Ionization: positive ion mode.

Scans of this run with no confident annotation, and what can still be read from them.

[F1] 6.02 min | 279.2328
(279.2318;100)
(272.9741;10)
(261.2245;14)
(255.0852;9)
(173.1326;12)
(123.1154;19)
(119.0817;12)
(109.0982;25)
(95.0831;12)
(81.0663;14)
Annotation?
Tentative composition C18H31O2+.

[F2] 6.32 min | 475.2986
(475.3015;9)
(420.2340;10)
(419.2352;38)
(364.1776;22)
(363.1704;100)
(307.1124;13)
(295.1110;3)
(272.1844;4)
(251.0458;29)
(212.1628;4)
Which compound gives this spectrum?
Precursor loses C4H8 to 419.2352. Tentatively bis(2,4-ditert-butylphenyl) hydrogen phosphate, CC(C)(C)c1ccc(OP(=O)(O)Oc2ccc(C(C)(C)C)cc2C(C)(C)C)c(C(C)(C)C)c1 (C28H43O4P, [M+H]+). Estimated probability 0.54.
Possible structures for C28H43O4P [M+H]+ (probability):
bis(2,4-ditert-butylphenyl) hydrogen phosphate, CC(C)(C)c1ccc(OP(=O)(O)Oc2ccc(C(C)(C)C)cc2C(C)(C)C)c(C(C)(C)C)c1 (0.54)
bis(3,5-ditert-butylphenyl) hydrogen phosphate, CC(C)(C)c1cc(OP(=O)(O)Oc2cc(C(C)(C)C)cc(C(C)(C)C)c2)cc(C(C)(C)C)c1 (0.04)
something else (0.42)

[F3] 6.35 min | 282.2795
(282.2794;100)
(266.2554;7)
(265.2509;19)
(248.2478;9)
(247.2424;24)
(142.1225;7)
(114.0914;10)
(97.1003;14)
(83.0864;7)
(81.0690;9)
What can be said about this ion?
Precursor loses H2O + NH3 to 247.2424. A weak lead: FA 18:1 amide, C18H35NO, [M+H]+. Estimated probability 0.54.

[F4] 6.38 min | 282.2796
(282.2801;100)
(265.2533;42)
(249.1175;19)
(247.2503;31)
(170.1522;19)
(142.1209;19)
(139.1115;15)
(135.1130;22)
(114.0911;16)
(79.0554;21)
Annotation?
Precursor loses NH3 to 265.2533. The ion is C18H36NO+. A better scan would help confirm this.

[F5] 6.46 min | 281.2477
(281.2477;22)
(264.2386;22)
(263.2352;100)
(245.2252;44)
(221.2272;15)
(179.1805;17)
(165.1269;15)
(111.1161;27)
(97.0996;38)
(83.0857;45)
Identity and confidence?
Precursor loses 2 H2O to 245.2252, C2H4O2 to 221.2272. Fragments: 263.2352 C18H31O+, 245.2252 C18H29+, 111.1161 C8H15+, 83.0857 C6H11+. Ion C18H33O2+, likely [M+H]+ of C18H32O2; structure open. Likely class: Fatty Acyls. Estimated probability 0.82.

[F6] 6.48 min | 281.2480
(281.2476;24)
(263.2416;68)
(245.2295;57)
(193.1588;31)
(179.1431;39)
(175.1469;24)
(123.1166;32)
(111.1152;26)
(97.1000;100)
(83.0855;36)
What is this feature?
Assigned ions: 179.1431 C12H19O+, 97.1000 C7H13+, 83.0855 C6H11+. The ion is C18H33O2+.

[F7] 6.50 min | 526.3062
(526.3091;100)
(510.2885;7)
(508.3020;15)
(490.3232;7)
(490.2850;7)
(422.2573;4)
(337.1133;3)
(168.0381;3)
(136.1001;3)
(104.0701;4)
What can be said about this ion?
Precursor loses 2 H2O to 490.2850. Low-mass fragments fit 104.0701 C4H10NO2+. Formula: undetermined. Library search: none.

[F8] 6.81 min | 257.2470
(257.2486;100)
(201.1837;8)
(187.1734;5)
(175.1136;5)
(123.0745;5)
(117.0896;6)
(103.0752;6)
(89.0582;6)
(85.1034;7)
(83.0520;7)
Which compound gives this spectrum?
Precursor loses C4H8 to 201.1837. Ion C16H33O2+, likely [M+H]+ of C16H32O2; structure open.

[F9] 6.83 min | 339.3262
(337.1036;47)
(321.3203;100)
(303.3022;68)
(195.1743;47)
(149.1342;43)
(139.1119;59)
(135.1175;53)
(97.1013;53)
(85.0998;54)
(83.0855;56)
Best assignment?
The ion is C22H43O2+.

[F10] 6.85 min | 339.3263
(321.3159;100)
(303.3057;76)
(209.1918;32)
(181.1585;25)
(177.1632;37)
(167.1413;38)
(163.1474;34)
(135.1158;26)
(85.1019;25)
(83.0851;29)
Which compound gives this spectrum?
Precursor loses H2O to 321.3159, 2 H2O to 303.3057. Ion C22H43O2+, likely [M+H]+ of C22H42O2; structure open. Estimated probability 0.91.

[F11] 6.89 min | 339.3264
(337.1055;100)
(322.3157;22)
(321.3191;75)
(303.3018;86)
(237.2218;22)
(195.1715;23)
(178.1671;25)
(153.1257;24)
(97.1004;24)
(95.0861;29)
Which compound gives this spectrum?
The ion is C22H43O2+.

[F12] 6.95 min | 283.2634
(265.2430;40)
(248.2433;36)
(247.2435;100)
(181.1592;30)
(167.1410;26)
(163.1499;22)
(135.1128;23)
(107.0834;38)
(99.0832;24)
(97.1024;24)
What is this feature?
Assigned ions: 247.2435 C18H31+, 181.1592 C12H21O+. The ion is C18H35O2+. Some main peaks are unassigned, so the spectrum may be mixed.

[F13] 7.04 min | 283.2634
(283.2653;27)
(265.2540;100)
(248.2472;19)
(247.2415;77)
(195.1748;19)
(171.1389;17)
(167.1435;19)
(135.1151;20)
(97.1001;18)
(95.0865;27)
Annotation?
Precursor loses 2 H2O to 247.2415. A weak lead: FA 18:1, C18H34O2, [M+H]+. Estimated probability 0.51.

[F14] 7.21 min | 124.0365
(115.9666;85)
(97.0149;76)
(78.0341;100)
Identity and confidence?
Tentative composition C4H7NNaO2+. A better scan would help confirm this.

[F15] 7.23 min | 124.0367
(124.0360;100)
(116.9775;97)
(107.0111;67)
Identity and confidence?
Precursor loses NH3 to 107.0111. Tentative composition C4H7NNaO2+. A better scan would help confirm this.

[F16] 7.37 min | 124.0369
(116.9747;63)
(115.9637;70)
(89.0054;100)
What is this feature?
Tentative composition C4H7NNaO2+. A better scan would help confirm this.

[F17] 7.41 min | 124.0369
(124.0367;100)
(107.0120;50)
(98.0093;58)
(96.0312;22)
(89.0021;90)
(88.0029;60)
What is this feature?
Tentative composition C4H7NNaO2+. A better scan would help confirm this.

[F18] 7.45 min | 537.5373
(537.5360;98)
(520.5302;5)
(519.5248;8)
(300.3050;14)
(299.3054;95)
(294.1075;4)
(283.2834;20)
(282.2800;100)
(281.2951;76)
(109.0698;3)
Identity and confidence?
[M+H]+ of C34H68N2O2; a weak lead is N-[2-(hexadecanoylamino)ethyl]hexadecanamide, CCCCCCCCCCCCCCCC(=O)NCCNC(=O)CCCCCCCCCCCCCCC or something close to it. Likely class: Fatty Acyls. Estimated probability 0.65.
Possible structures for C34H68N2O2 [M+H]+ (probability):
N-[2-(hexadecanoylamino)ethyl]hexadecanamide, CCCCCCCCCCCCCCCC(=O)NCCNC(=O)CCCCCCCCCCCCCCC (0.65)
something else (0.35)

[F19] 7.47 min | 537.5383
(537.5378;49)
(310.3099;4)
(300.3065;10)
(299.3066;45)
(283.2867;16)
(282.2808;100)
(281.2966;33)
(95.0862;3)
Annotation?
Assigned ions: 310.3099 C20H40NO+, 299.3066 C18H39N2O+, 282.2808 C18H36NO+, 281.2966 C18H37N2+. [M+H]+ of C34H68N2O2; a weak lead is N-[2-(hexadecanoylamino)ethyl]hexadecanamide, CCCCCCCCCCCCCCCC(=O)NCCNC(=O)CCCCCCCCCCCCCCC or something close to it. Estimated probability 0.66.
Possible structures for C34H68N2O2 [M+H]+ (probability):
N-[2-(hexadecanoylamino)ethyl]hexadecanamide, CCCCCCCCCCCCCCCC(=O)NCCNC(=O)CCCCCCCCCCCCCCC (0.66)
something else (0.34)

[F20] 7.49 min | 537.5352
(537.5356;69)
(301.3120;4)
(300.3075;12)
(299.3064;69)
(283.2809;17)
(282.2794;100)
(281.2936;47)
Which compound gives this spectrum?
[M+H]+ of C34H68N2O2; a weak lead is N-[2-(hexadecanoylamino)ethyl]hexadecanamide, CCCCCCCCCCCCCCCC(=O)NCCNC(=O)CCCCCCCCCCCCCCC or something close to it. A better scan would help confirm this. Estimated probability 0.63.
Possible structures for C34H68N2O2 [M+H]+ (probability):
N-[2-(hexadecanoylamino)ethyl]hexadecanamide, CCCCCCCCCCCCCCCC(=O)NCCNC(=O)CCCCCCCCCCCCCCC (0.63)
something else (0.37)

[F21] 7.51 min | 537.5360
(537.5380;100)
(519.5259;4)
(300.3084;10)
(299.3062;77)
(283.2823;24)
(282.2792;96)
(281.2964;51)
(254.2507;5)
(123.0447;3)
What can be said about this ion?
[M+H]+ of C34H68N2O2; a weak lead is N-[2-(hexadecanoylamino)ethyl]hexadecanamide, CCCCCCCCCCCCCCCC(=O)NCCNC(=O)CCCCCCCCCCCCCCC or something close to it. Estimated probability 0.66.
Possible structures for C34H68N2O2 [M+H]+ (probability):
N-[2-(hexadecanoylamino)ethyl]hexadecanamide, CCCCCCCCCCCCCCCC(=O)NCCNC(=O)CCCCCCCCCCCCCCC (0.66)
something else (0.34)

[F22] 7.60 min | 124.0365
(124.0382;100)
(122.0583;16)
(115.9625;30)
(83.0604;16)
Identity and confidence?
Tentative composition C4H7NNaO2+. A better scan would help confirm this.

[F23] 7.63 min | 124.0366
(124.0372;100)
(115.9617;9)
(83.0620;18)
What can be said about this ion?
Tentative composition C4H7NNaO2+. A better scan would help confirm this.

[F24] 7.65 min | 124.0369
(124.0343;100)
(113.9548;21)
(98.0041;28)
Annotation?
Tentative composition C4H7NNaO2+. A better scan would help confirm this.

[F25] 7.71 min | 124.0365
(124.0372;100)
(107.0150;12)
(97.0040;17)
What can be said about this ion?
Tentative composition C4H7NNaO2+. A better scan would help confirm this.

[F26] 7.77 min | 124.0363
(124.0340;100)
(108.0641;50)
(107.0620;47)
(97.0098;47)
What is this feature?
Tentative composition C4H7NNaO2+. A better scan would help confirm this.

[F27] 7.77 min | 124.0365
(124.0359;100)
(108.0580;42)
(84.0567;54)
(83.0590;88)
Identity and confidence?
Tentative composition C4H7NNaO2+. A better scan would help confirm this.

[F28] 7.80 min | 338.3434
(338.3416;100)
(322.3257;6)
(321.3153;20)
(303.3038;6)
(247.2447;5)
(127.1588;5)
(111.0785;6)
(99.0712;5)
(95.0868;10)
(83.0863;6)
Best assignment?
Precursor loses NH3 to 321.3153. Peaks explained: 321.3153 C22H41O+, 303.3038 C22H39+, 83.0863 C6H11+. Tentative composition C22H44NO+.

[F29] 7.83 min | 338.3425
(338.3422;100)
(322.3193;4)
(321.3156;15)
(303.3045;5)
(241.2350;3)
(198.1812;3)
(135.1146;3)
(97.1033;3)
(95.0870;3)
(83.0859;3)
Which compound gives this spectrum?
Precursor loses NH3 to 321.3156, H2O + NH3 to 303.3045. A weak lead: FA 22:1 amide, C22H43NO, [M+H]+. A better scan would help confirm this. Estimated probability 0.69.

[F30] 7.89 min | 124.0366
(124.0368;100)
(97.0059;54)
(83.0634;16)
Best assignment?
Tentative composition C4H7NNaO2+. A better scan would help confirm this.

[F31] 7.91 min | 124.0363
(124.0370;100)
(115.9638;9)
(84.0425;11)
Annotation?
Tentative composition C4H7NNaO2+. A better scan would help confirm this. Estimated probability 0.72.

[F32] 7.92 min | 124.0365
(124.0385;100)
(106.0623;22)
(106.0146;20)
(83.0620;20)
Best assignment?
Tentative composition C4H7NNaO2+. A better scan would help confirm this.

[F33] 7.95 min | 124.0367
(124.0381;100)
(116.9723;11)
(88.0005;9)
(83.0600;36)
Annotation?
Tentative composition C4H7NNaO2+. A better scan would help confirm this.

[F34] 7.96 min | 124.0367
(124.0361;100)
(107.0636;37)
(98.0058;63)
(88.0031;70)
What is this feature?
Tentative composition C4H7NNaO2+. A better scan would help confirm this.
